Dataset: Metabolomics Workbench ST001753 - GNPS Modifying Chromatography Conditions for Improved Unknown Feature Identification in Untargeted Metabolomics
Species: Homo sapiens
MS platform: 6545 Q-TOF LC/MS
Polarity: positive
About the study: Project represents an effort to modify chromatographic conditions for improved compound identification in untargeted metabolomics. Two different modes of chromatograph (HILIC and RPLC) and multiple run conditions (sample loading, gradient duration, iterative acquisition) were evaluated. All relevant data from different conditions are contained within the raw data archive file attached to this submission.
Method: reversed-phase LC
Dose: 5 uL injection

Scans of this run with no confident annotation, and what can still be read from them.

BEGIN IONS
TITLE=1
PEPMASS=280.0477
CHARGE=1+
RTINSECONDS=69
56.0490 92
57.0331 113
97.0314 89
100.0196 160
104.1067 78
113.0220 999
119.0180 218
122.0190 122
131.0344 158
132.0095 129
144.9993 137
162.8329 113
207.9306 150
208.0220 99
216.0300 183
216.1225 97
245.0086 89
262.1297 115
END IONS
Precursor loses CH2O2 + H2O to 216.0300. Low-mass fragments fit 57.0331 C3H5O+, 56.0490 C3H6N+. No formula scored well. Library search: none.

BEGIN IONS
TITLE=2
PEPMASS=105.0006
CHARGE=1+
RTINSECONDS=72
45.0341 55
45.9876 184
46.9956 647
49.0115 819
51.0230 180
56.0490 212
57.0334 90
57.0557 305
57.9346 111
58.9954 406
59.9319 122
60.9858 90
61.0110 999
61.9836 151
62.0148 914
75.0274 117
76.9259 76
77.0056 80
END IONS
Ion C3H5O2S+, likely [M+H]+ of C3H4O2S; structure open.
Peaks: m/z 45.0341 C2H5O+ (COS lost); m/z 46.9956 CH3S+ (C2H2O2 lost); m/z 49.0115 CH5S+ (C2O2 lost); m/z 57.0334 C3H5O+ (OS lost); m/z 58.9954 C2H3S+ (CH2O2 lost); m/z 61.0110 C2H5S+ (CO2 lost); m/z 77.0056 C2H5OS+ (CO lost)

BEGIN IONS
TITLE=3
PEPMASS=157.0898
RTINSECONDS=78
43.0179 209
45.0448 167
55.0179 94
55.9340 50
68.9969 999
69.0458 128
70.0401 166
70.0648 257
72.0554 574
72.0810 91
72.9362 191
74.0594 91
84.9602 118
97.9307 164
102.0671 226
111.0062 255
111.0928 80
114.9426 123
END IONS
No formula scored well. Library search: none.

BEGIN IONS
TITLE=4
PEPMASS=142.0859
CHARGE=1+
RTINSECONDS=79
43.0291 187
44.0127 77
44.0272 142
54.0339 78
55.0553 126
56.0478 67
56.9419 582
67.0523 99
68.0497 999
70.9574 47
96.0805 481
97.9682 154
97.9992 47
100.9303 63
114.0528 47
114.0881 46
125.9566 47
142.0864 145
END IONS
Ion C7H12NO2+, likely [M+H]+ of C7H11NO2; structure open. Likely class: Carboxylic acids and derivatives.
Peaks: m/z 44.0127 CH2NO+ (C6H10O lost); m/z 54.0339 C3H4N+ (C4H8O2 lost); m/z 55.0553 C4H7+ (C3H5NO2 lost); m/z 68.0497 C4H6N+ (C3H6O2 lost); m/z 96.0805 C6H10N+ (CH2O2 lost); m/z 142.0864 precursor

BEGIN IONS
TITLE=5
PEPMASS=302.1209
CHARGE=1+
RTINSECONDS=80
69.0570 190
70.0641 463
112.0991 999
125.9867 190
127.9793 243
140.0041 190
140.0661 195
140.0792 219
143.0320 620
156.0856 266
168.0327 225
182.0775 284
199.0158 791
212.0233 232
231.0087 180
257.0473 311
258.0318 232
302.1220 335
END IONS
Composition C11H21NNaO7+; not identified further. Another ion of the same compound would help confirm this. Much of the strong signal is not assigned to this ion.

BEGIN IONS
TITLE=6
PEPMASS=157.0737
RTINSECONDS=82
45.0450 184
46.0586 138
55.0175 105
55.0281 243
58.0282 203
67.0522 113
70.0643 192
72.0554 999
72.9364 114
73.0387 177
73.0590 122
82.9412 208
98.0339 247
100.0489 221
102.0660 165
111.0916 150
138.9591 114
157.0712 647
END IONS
Low-mass fragments fit 55.0281 C2H3N2+. No formula scored well. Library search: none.

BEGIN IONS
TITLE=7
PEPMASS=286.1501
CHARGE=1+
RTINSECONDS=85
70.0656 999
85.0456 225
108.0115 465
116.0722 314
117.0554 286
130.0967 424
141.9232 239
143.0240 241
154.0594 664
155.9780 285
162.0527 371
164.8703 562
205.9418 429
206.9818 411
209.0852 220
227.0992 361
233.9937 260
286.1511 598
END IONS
Composition C11H20N5O4+; not identified further. This scan alone may not settle the call. Much of the strong signal is not assigned to this ion.

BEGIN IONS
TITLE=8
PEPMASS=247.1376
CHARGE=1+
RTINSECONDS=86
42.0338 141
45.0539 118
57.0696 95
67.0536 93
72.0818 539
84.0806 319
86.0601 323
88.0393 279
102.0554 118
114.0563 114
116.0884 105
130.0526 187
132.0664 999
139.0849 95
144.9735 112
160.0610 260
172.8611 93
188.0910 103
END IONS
Low-mass fragments fit 67.0536 C5H7+, 57.0696 C4H9+, 42.0338 C2H4N+. No formula scored well. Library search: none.

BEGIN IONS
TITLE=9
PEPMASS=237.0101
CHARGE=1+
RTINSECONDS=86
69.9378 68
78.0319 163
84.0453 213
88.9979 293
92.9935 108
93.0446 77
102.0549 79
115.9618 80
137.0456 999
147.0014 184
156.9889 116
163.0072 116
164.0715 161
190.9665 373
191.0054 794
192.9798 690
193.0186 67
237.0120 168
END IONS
Precursor loses CH2O2 to 191.0054. No formula scored well. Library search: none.

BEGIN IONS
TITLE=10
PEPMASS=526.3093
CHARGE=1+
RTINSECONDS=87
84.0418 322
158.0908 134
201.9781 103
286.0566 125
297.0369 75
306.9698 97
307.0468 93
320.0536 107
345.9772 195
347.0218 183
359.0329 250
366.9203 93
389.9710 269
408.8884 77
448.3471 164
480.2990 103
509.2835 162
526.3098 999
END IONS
Precursor loses NH3 to 509.2835. No formula scored well. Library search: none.

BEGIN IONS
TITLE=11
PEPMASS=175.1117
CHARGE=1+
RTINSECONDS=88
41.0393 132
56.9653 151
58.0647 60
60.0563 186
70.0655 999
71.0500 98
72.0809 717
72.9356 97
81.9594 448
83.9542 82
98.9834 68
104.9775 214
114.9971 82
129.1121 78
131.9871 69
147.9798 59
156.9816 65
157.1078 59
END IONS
Low-mass fragments fit 71.0500 C4H7O+, 41.0393 C3H5+. No formula scored well. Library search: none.

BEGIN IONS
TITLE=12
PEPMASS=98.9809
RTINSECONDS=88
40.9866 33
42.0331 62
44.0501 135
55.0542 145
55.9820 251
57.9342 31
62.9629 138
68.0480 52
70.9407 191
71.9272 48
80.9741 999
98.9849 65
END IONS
No formula scored well. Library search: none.

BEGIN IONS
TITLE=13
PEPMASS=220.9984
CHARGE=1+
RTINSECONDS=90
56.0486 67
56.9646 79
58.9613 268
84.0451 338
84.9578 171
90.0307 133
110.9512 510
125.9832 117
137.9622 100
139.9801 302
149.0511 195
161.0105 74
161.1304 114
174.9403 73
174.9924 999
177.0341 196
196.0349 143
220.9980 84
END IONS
Precursor loses CH2O2 to 174.9924. Low-mass fragments fit 84.0451 C4H6NO+. No formula scored well. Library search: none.

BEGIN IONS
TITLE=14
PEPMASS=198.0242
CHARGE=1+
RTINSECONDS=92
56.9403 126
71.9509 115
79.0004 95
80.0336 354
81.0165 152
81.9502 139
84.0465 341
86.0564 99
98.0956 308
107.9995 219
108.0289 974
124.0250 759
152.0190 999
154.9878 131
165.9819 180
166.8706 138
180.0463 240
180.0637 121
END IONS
Precursor loses CH2O2 to 152.0190. No formula scored well. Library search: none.

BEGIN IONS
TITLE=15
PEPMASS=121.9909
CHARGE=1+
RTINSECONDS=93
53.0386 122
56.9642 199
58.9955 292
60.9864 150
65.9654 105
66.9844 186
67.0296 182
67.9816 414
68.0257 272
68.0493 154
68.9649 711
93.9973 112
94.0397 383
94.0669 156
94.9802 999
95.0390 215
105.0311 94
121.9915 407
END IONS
Precursor loses HCN to 94.9802. No formula scored well. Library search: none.

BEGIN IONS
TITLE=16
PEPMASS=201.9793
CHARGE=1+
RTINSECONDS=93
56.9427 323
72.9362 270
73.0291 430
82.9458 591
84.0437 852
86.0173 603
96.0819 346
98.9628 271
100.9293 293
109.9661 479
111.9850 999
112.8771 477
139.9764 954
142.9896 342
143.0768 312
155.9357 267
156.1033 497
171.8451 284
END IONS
Precursor loses C5H7NO3 to 72.9362. No formula scored well. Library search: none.

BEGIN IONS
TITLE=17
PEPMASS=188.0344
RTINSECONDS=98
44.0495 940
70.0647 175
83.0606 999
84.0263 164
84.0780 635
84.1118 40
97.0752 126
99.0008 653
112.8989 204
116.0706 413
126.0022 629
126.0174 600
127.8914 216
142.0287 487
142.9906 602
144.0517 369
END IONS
Precursor loses CH2O2 to 142.0287. Low-mass fragments fit 83.0606 C4H7N2+. No formula scored well. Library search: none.

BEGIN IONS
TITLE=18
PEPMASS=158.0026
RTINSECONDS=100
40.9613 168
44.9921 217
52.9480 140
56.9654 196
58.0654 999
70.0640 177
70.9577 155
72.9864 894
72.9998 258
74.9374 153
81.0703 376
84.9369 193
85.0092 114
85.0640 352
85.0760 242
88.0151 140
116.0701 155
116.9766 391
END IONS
No formula scored well. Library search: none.

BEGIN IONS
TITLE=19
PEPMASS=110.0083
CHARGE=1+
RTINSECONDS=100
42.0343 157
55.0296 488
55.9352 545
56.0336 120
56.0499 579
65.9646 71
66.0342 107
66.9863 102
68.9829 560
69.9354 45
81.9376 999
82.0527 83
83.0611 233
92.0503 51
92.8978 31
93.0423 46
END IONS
Low-mass fragments fit 55.0296 C2H3N2+. No formula scored well. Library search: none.

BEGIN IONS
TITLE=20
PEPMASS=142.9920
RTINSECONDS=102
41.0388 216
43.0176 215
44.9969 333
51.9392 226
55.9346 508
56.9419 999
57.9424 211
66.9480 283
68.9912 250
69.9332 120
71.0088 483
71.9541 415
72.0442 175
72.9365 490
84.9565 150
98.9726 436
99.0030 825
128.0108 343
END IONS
Precursor loses CO2 to 99.0030, C2H2O3 to 68.9912. Low-mass fragments fit 43.0176 C2H3O+. No formula scored well. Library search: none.

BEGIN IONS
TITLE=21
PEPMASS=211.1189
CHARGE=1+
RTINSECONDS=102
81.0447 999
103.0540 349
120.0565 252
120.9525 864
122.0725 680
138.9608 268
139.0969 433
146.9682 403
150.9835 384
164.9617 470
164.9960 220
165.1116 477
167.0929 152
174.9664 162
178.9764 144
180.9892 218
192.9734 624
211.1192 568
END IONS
Tentative composition C9H15N4O2+. This spectrum alone may not be enough to confirm it.

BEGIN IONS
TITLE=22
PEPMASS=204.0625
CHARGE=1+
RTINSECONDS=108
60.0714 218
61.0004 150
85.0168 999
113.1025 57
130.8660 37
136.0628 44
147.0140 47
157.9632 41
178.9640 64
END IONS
Likely Tyrosine, NC(Cc1ccc(O)cc1)C(=O)O (C9H11NO3, [M+Na]+). Another ion of the same compound would help confirm this.

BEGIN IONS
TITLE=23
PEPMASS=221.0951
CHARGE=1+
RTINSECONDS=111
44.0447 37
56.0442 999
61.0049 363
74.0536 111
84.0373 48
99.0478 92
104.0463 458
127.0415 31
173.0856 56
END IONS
Composition C8H17N2O3S+; not identified further. This scan alone may not settle the call. Much of the strong signal is not assigned to this ion.

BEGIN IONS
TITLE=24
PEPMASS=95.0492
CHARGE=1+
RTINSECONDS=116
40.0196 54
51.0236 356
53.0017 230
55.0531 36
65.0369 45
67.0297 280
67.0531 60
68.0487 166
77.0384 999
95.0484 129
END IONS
Likely Phenol, Oc1ccccc1 (C6H6O, [M+H]+). Likely class: Phenols.
Peaks: m/z 51.0236 C4H3+ (C2H4O lost); m/z 53.0017 C3HO+ (C3H6 lost); m/z 67.0531 C5H7+ (CO lost); m/z 77.0384 C6H5+ phenyl; m/z 95.0484 precursor
Ranked candidates for C6H6O [M+H]+: Phenol, Oc1ccccc1 (0.71); not listed (0.29)

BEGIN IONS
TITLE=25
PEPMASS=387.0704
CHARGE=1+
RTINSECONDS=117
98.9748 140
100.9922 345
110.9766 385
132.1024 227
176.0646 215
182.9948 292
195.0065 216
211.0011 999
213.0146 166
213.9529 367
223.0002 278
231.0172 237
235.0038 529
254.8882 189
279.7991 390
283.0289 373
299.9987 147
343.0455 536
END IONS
Low-mass fragments fit 132.1024 C6H14NO2+. No formula scored well. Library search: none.
